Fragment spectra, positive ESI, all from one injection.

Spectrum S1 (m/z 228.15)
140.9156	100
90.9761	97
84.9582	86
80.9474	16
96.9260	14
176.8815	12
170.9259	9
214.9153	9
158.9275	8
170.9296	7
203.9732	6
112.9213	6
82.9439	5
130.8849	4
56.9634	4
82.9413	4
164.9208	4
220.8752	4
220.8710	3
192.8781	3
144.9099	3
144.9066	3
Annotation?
Reads as inorganic or metal-containing ion. Estimated probability 0.80. Observed at 109 s.

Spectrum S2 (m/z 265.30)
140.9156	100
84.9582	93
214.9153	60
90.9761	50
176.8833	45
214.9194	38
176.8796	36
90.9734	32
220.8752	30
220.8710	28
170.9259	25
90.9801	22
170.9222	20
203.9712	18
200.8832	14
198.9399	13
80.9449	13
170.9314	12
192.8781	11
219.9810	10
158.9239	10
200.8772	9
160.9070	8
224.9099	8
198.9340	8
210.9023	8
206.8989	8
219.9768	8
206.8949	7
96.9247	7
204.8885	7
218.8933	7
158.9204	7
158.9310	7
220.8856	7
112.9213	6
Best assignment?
Reads as inorganic or metal-containing ion. Estimated probability 0.80. Observed at 109 s.

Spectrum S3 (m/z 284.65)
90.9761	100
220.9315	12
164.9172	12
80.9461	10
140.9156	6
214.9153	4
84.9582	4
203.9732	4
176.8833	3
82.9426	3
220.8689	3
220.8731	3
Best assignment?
Reads as inorganic or metal-containing ion. Estimated probability 0.80. Observed at 109 s.

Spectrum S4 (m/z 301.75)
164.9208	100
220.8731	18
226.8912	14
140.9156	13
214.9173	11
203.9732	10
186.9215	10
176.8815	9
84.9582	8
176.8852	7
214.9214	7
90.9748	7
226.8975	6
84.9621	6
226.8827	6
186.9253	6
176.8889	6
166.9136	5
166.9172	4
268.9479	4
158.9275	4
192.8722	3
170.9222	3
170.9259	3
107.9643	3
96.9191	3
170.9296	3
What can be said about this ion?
Reads as inorganic or metal-containing ion. Estimated probability 0.80. Observed at 109 s.

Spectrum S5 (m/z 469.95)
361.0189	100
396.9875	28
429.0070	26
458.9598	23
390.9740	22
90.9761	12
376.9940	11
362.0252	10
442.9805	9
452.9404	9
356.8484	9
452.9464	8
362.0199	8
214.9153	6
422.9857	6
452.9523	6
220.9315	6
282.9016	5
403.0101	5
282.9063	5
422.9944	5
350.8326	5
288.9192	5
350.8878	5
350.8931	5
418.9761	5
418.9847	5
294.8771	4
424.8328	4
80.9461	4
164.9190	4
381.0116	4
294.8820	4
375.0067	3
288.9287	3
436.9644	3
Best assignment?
Reads as inorganic or metal-containing ion. This scan alone may not settle the call. Estimated probability 0.78. Observed at 109 s.

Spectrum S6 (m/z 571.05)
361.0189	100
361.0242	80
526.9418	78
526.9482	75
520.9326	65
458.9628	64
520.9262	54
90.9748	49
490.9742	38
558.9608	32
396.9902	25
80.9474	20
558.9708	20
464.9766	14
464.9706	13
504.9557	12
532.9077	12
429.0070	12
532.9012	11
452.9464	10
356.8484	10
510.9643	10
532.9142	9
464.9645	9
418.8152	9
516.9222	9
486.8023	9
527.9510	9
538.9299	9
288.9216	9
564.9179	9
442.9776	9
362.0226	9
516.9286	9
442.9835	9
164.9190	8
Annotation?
Reads as inorganic or metal-containing ion. Estimated probability 0.80. Observed at 109 s.

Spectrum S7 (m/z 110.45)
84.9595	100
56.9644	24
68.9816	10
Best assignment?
Reads as inorganic or metal-containing ion. Estimated probability 0.80. Observed at 109 s.

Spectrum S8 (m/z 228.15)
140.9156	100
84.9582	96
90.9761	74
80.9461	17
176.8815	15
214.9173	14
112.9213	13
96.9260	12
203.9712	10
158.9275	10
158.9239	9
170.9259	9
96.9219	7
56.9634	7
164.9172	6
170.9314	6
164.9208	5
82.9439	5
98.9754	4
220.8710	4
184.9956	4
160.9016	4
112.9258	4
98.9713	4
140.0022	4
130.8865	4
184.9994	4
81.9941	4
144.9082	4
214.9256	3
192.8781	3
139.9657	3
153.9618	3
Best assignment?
Reads as inorganic or metal-containing ion. Estimated probability 0.80. Observed at 110 s.

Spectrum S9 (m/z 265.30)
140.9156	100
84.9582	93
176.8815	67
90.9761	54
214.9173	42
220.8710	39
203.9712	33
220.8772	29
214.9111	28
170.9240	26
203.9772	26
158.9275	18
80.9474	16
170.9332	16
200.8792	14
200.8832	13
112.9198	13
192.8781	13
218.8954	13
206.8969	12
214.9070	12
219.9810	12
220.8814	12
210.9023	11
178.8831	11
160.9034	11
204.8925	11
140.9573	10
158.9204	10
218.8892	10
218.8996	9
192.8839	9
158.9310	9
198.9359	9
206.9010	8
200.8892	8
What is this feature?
Reads as inorganic or metal-containing ion. This scan alone may not settle the call. Estimated probability 0.78. Observed at 110 s.

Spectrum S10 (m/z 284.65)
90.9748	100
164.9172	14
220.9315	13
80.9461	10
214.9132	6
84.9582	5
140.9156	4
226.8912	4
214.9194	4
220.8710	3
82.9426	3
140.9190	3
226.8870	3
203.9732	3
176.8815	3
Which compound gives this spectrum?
Reads as inorganic or metal-containing ion. Estimated probability 0.80. Observed at 110 s.

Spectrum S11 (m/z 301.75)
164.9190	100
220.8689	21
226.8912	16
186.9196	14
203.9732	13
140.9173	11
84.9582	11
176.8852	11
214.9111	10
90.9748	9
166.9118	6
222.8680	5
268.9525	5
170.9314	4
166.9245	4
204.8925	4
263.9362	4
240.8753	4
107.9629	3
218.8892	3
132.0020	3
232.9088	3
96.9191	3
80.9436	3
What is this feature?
Reads as inorganic or metal-containing ion. Estimated probability 0.80. Observed at 110 s.

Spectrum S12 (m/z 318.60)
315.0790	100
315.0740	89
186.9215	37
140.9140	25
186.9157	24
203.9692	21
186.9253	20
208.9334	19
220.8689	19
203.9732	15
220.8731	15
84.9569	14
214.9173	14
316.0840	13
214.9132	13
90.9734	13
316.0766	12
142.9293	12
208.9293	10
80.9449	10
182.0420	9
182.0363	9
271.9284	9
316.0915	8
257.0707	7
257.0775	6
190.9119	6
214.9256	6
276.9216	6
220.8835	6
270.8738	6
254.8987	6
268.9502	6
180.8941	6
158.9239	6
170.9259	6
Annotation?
Reads as inorganic or metal-containing ion. This scan alone may not settle the call. Estimated probability 0.78. Observed at 110 s.

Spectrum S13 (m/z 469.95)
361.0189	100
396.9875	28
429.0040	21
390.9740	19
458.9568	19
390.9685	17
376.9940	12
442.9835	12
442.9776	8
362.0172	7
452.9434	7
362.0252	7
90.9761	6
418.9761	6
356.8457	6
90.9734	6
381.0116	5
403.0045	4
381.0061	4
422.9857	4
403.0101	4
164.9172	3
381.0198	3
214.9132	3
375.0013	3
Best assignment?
Reads as inorganic or metal-containing ion. This scan alone may not settle the call. Estimated probability 0.78. Observed at 110 s.

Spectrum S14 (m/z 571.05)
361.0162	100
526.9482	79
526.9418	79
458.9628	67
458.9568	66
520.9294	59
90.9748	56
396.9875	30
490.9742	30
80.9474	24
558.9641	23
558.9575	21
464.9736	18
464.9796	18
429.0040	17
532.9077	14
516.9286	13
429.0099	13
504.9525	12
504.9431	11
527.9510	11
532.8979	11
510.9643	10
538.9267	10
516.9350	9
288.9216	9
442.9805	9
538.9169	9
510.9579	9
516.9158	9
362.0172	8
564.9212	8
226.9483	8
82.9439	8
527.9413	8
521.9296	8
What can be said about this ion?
Reads as inorganic or metal-containing ion. Estimated probability 0.80. Observed at 110 s.

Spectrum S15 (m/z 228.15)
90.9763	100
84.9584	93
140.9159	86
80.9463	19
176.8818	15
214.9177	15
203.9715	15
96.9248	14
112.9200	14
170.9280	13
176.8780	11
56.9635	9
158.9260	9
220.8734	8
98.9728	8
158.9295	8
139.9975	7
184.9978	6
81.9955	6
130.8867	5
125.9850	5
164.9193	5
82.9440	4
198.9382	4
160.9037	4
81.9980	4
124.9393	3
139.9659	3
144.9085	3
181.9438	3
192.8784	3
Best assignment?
Reads as inorganic or metal-containing ion. Estimated probability 0.80. Observed at 110 s.

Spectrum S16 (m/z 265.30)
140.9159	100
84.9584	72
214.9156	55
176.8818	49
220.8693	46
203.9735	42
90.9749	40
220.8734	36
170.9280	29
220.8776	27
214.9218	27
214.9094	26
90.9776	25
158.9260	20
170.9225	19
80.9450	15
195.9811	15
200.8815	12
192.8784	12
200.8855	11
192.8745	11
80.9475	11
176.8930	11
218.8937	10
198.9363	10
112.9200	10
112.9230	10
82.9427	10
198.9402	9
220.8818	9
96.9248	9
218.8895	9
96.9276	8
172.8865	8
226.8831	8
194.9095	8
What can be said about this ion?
Reads as inorganic or metal-containing ion. Estimated probability 0.80. Observed at 110 s.

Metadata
Species named by the depositors: Water
This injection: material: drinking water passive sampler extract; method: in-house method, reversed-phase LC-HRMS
